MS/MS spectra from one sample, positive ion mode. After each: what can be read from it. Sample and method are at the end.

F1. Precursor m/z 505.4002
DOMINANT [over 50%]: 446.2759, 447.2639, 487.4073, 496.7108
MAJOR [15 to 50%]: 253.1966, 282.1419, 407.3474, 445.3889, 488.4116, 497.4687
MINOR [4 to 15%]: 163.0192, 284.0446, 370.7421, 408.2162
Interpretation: Ion formula probably C30H53N2O4+. This scan alone may not settle the call. tR 1324 s.

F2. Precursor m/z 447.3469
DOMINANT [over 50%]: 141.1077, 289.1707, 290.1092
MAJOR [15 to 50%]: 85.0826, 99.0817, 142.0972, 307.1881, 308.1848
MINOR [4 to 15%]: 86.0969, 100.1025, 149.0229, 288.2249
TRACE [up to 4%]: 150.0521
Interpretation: Ion formula probably C28H47O4+. This scan alone may not settle the call. Some main peaks are unassigned, so the spectrum may be mixed. tR 1331 s.

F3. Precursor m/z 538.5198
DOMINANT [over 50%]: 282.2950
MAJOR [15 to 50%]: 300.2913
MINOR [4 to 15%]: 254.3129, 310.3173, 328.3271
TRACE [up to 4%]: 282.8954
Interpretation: Composition C34H68NO3+; not identified further. This scan alone may not settle the call. Some main peaks are unassigned, so the spectrum may be mixed. tR 1333 s.

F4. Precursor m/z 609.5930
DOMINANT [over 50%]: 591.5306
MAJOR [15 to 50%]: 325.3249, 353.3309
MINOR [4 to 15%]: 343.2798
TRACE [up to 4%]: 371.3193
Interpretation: Composition C38H77N2O3+; not identified further. This scan alone may not settle the call. Some main peaks are unassigned, so the spectrum may be mixed. tR 1334 s.

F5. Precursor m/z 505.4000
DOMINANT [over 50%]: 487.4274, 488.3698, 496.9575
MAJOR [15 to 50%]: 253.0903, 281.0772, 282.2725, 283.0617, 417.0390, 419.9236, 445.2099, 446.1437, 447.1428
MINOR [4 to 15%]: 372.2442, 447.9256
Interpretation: Ion formula probably C30H53N2O4+. This scan alone may not settle the call. Some main peaks are unassigned, so the spectrum may be mixed. tR 1346 s.

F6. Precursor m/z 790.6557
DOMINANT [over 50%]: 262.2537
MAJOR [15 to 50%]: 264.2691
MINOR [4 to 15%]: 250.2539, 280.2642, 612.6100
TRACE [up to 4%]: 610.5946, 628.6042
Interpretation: Tentatively the lipid HexCer 42:3;O2 (C48H89NO8, [M+H-H2O]+). Confidence 0.57. tR 1351 s.
Annotated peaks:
- 250.2539 C17H32N+
- 262.2537 C18H32N+
- 264.2691 C18H34N+
- 280.2642 C18H34NO+
- 612.6100 C42H78NO+ (loss of C6H10O6)

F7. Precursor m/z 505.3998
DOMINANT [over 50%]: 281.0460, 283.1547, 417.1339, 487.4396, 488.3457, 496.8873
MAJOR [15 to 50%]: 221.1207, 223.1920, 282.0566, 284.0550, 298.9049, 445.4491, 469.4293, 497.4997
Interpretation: Ion formula probably C30H53N2O4+. This scan alone may not settle the call. Some main peaks are unassigned, so the spectrum may be mixed. tR 1364 s.

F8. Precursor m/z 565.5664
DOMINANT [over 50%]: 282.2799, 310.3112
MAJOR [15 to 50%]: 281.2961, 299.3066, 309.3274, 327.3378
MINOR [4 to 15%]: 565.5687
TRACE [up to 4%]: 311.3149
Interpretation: Likely N-[2-(hexadecanoylamino)ethyl]octadecanamide, CCCCCCCCCCCCCCCCCC(=O)NCCNC(=O)CCCCCCCCCCCCCCC or a close isomer (C36H72N2O2, [M+H]+). Class: Fatty Acyls. Confidence 0.73. tR 1365 s.
Chance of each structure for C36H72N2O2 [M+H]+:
- 73% N-[2-(hexadecanoylamino)ethyl]octadecanamide, CCCCCCCCCCCCCCCCCC(=O)NCCNC(=O)CCCCCCCCCCCCCCC
- 27% not listed
Annotated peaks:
- 281.2961 C18H37N2+
- 282.2799 C18H36NO+
- 299.3066 C18H39N2O+
- 309.3274 C20H41N2+
- 310.3112 C20H40NO+
- 327.3378 C20H43N2O+
- 565.5687 C36H73N2O2+ (precursor)

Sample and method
Source: Homo sapiens
Mass spectrometer: LTQ Velos ETD
Material: cerebrospinal fluid
Method: LC-MS/MS lipidomics, positive mode
Clinical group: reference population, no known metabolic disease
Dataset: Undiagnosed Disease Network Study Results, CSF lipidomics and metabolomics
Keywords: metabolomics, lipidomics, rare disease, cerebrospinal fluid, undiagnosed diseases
